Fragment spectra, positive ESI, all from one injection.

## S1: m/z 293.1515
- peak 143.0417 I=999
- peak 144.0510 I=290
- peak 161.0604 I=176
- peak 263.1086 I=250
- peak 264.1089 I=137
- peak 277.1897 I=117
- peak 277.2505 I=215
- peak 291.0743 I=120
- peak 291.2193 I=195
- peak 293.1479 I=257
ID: The ion is C18H22NaO2+. Another ion of the same compound would help confirm this. Some main peaks are unassigned, so the spectrum may be mixed. tR 418 s.

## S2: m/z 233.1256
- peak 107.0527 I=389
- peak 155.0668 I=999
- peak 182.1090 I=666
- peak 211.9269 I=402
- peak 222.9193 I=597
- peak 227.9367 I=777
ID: The ion is C11H18N2NaO2+. Another ion of the same compound would help confirm this. Some main peaks are unassigned, so the spectrum may be mixed. tR 409 s.

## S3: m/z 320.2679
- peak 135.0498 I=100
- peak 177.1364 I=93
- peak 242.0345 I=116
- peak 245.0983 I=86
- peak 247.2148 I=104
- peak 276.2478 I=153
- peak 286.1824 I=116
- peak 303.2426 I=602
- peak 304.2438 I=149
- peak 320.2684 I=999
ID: The ion is C19H34N3O+. A better scan would help confirm this. tR 315 s.

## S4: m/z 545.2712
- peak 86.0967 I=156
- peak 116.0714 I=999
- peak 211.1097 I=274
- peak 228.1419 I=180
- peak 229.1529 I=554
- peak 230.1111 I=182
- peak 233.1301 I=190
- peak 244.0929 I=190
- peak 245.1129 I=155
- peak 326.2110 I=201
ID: Fragments with one fitting formula: 116.0714 C5H10NO2+, 86.0967 C5H12N+. Possible markers: 86.0967 (leucine or isoleucine immonium). tR 221 s.

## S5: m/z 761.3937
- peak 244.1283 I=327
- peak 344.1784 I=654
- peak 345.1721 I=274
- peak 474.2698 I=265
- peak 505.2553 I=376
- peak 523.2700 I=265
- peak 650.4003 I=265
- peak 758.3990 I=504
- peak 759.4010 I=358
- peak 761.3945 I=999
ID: C37H54N8NaO8+; most likely C37H54N8O8 as [M+Na]+. No structure assigned. Another ion of the same compound would help confirm this. tR 290 s.

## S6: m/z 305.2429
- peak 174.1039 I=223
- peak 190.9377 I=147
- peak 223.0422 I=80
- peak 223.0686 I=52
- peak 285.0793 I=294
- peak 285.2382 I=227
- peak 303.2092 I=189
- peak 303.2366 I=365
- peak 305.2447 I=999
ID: Tentative composition C20H33O2+. A better scan would help confirm this. tR 415 s.

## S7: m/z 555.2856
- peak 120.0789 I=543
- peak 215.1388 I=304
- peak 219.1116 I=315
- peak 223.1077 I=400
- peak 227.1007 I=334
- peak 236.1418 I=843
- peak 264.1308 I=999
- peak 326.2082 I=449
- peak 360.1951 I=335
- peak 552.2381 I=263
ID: Unassigned. tR 232 s.

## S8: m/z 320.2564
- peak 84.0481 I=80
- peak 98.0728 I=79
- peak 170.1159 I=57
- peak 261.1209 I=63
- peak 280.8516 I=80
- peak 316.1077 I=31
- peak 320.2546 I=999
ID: Tentative composition C18H35NNaO2+. Another ion of the same compound would help confirm this. tR 372 s.

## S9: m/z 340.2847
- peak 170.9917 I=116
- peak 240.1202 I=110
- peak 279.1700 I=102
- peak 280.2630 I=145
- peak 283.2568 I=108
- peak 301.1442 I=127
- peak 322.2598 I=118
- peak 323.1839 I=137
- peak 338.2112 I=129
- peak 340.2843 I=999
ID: Tentative composition C20H38NO3+. Another ion of the same compound would help confirm this. tR 405 s.

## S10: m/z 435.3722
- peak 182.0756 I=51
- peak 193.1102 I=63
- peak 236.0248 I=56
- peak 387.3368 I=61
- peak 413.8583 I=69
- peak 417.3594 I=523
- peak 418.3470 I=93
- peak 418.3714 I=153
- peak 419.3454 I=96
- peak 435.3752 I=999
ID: Neutral losses: NH3 to 418.3470, H2O to 417.3594. Ranked ion formulas (unconfirmed): C25H47N4O2+ (score 0.30, explains 61%). tR 555 s.

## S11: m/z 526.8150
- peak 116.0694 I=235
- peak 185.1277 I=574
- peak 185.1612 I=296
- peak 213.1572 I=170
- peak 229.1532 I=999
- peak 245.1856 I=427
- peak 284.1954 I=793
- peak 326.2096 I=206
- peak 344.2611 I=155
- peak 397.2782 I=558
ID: Fragments with one fitting formula: 116.0694 C5H10NO2+. tR 199 s.

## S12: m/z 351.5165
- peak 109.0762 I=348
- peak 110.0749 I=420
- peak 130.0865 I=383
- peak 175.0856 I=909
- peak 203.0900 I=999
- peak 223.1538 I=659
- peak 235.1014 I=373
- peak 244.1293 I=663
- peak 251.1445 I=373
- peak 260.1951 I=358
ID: Not annotated. tR 104 s.

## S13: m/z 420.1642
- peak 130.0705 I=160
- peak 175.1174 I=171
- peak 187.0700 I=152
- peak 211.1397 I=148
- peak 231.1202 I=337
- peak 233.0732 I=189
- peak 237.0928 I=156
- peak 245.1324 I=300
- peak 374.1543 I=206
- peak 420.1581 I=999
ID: Unknown. tR 257 s.

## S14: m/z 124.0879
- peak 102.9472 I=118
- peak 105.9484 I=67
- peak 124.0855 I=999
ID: Tentative composition C6H10N3+. May be an in-source fragment. tR 454 s.

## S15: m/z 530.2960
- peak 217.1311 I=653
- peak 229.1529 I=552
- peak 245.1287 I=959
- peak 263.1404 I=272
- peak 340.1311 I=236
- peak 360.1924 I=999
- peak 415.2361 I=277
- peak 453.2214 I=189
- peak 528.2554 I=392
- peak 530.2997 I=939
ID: Tentative composition C27H40N5O6+. tR 169 s.
Fragment ions: m/z 229.1529 C11H21N2O3+; m/z 245.1287 C14H17N2O2+; m/z 340.1311 C18H18N3O4+; m/z 530.2997 C27H40N5O6+ precursor

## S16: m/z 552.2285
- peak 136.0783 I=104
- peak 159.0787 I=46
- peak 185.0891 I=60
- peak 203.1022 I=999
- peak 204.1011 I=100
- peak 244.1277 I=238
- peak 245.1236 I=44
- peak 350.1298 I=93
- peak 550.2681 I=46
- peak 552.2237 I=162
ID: C24H34N5O10+; most likely C24H33N5O10 as [M+H]+. No structure assigned. A better scan would help confirm this. tR 88 s.
Chance of each structure for C24H33N5O10 [M+H]+: CC(N)C(=O)NC(CC(=O)O)C(=O)NC(Cc1ccc(O)cc1)C(=O)N1CCCC1C(=O)NC(CO)C(=O)O (in silico): 0.11; CC(NC(=O)C(N)CC(=O)O)C(=O)NC(Cc1ccc(O)cc1)C(=O)N1CCCC1C(=O)NC(CO)C(=O)O: 0.08; none of these: 0.81
Fragment ions: m/z 203.1022 C8H15N2O4+; m/z 204.1011 C12H14NO2+; m/z 244.1277 C10H18N3O4+; m/z 245.1236 C9H17N4O4+; m/z 350.1298 C11H20N5O8+; m/z 552.2237 C24H34N5O10+ precursor

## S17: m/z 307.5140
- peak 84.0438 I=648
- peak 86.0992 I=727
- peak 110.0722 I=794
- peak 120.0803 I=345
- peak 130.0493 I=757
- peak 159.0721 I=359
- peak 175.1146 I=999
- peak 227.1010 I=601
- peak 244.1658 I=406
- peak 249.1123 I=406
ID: Unassigned. tR 107 s.

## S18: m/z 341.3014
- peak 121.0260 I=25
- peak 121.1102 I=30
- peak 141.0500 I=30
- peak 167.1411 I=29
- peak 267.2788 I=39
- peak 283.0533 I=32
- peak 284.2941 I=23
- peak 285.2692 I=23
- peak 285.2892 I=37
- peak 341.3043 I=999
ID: Tentative composition C21H41O3+. A better scan would help confirm this. tR 470 s.

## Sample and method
Sample origin: Staphylococcus epidermidis
Instrument: maXis
Study design: Staphylococcus strains isolated from healthy human skin were cultured and their extracts analysed by LC-MS/MS. The data were used to find non-ribosomal peptides (e.g. lugdunin) by matching spectra to genomes. Some extracts were cleaned with a phospholipid removal kit and others were not.
This injection: setting: healthy human skin isolate; extract: methanol; material: bacterial culture supernatant extract; medium: Tryptic Soy Broth
Dataset: Staphylococcus healthy skin isolates
MassIVE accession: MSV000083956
